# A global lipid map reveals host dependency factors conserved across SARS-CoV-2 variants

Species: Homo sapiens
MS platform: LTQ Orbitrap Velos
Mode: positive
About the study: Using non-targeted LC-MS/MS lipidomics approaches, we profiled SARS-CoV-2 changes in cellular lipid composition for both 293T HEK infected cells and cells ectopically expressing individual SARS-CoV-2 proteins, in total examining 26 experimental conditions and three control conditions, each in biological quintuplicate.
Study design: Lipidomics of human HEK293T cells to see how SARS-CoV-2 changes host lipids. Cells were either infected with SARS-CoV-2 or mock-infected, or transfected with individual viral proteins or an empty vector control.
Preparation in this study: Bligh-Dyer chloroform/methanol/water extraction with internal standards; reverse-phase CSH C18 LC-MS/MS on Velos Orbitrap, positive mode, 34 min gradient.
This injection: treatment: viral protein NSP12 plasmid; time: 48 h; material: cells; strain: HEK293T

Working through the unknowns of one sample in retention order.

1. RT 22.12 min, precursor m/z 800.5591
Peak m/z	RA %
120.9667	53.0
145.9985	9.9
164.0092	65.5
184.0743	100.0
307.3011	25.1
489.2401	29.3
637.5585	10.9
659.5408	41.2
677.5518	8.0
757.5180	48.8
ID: Tentative composition C45H80NNaO7P+. Estimated probability 0.74.
Assigned peaks: 757.5180 = C43H75NaO7P+; 637.5585 = C43H73O3+; 489.2401 = C25H39NaO6P+; 307.3011 = C21H39O+; 164.0092 = C2H8NNaO4P+; 145.9985 = C2H6NNaO3P+

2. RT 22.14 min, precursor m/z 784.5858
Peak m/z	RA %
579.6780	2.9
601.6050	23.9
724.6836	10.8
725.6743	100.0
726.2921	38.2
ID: Tentative composition C42H84NNaO8P+. A better scan would help confirm this. Some main peaks are unassigned, so the spectrum may be mixed.

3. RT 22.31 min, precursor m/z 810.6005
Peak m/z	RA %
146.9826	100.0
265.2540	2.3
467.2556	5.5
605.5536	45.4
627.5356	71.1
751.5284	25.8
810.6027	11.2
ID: Tentative composition C44H86NNaO8P+. A better scan would help confirm this. Estimated probability 0.87.
Assigned peaks: 810.6027 = C44H86NNaO8P+ (precursor); 751.5284 = C41H77NaO8P+; 605.5536 = C39H73O4+; 467.2556 = C23H41NaO6P+; 146.9826 = C2H5NaO4P+

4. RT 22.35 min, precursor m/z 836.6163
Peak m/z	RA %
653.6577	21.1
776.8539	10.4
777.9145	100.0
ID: Tentative composition C46H88NNaO8P+. A better scan would help confirm this. Some main peaks are unassigned, so the spectrum may be mixed.

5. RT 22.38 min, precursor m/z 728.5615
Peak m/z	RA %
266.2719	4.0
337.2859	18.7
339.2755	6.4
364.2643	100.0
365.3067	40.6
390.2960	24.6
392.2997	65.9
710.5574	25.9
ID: Likely formula C41H78NO7P ([M+H]+, ion C41H79NO7P+). A better scan would help confirm this. Estimated probability 0.93.
Assigned peaks: 365.3067 = C23H41O3+; 364.2643 = C25H34NO+

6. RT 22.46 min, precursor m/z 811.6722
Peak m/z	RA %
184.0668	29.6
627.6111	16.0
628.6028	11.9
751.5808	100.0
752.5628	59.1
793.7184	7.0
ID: Tentative composition C47H92N2O6P+. A better scan would help confirm this.

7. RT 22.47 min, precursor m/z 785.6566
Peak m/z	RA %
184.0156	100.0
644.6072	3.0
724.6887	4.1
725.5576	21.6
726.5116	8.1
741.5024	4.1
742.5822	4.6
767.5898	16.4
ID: Tentative composition C45H90N2O6P+.

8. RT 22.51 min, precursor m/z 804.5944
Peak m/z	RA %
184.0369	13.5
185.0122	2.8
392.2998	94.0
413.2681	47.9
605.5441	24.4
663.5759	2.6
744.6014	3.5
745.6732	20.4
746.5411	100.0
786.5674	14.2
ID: Tentative composition C47H83NO7P+. A better scan would help confirm this.
